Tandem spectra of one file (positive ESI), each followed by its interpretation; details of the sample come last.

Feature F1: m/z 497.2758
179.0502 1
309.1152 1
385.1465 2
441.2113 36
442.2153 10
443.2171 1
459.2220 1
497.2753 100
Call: Ion formula probably C26H34N8NaO+. This scan alone may not settle the call. (p = 0.78). It comes off at 339 s.
Assigned peaks: 497.2753 = C26H34N8NaO+ precursor; 441.2113 = C22H26N8NaO+ loss of C4H8

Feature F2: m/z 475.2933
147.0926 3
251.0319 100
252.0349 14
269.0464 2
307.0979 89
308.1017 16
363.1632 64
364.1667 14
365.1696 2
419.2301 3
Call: Ion formula probably C26H35N8O+. This ion alone may not settle the call. Much of the strong signal is not assigned to this ion. It comes off at 340 s.

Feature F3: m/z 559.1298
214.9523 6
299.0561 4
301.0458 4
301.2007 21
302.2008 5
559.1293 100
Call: Ion formula probably C26H25ClN6NaO3S+. This scan alone may not settle the call. It comes off at 373 s.

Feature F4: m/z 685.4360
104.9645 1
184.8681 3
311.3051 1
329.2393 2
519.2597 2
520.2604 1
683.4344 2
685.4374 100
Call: Ion formula probably C42H63NaO4P+. This scan alone may not settle the call. It comes off at 395 s.

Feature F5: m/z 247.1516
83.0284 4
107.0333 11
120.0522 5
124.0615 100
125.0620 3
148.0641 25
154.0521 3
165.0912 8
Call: No confident formula. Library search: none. It comes off at 401 s.

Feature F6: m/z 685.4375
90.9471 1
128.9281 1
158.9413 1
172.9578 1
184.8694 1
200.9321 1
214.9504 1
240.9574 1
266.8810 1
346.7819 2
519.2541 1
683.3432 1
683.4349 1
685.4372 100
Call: Ion formula probably C37H67O7P2+. This scan alone may not settle the call. It comes off at 423 s.

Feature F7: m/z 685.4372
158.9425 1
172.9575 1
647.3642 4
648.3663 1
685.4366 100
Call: Ion formula probably C42H63NaO4P+. This ion alone may not settle the call. It comes off at 461 s.

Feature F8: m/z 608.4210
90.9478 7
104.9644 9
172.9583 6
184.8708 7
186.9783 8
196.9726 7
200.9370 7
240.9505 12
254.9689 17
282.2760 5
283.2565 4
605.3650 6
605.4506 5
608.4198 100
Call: Ion formula probably C31H64NO6P2+. This scan alone may not settle the call. It comes off at 477 s.

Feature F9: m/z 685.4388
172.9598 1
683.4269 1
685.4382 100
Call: Ion formula probably C42H63NaO4P+. This ion alone may not settle the call. It comes off at 490 s.

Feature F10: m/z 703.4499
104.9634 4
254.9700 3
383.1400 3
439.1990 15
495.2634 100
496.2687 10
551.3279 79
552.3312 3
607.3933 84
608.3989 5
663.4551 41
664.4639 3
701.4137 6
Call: Ion formula probably C42H65NaO5P+. (p = 0.87). It comes off at 507 s.
Assigned peaks: 663.4551 = C42H64O4P+ loss of HNaO; 495.2634 = C28H41NaO4P+

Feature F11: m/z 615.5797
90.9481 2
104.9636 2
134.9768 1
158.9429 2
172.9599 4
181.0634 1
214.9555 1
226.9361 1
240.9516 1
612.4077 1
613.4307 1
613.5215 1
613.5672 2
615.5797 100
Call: Likely inorganic or metal-containing ion. (p = 0.80). It comes off at 535 s.

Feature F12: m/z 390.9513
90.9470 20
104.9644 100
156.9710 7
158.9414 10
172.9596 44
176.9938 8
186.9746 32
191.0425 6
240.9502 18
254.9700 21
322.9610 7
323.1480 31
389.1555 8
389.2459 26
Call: Likely inorganic or metal-containing ion. (p = 0.80). It comes off at 538 s.

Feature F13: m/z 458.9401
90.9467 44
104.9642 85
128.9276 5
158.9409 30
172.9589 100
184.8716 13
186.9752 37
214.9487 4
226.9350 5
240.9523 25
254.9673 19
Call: Likely inorganic or metal-containing ion. (p = 0.80). It comes off at 563 s.

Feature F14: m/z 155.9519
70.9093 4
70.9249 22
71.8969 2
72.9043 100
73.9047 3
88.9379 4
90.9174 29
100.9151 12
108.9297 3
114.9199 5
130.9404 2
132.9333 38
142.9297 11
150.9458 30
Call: Likely inorganic or metal-containing ion. (p = 0.80). It comes off at 570 s.

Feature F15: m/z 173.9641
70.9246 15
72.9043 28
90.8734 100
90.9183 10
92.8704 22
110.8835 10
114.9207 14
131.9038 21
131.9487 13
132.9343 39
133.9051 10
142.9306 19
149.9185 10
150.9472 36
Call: Likely inorganic or metal-containing ion. (p = 0.80). It comes off at 571 s.

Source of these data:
Species named by the depositors: Skin microbe isolates
MS platform: impact HD
Preparation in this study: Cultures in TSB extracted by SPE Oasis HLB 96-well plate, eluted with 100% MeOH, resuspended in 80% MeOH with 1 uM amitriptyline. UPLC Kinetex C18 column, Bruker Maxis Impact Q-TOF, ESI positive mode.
Medium: TSB
Extract: SPE HLB, 100% MeOH elution
Material: culture extract of skin isolate
Setting: human skin isolate
Data set: Human Skin Microbiome Isolates
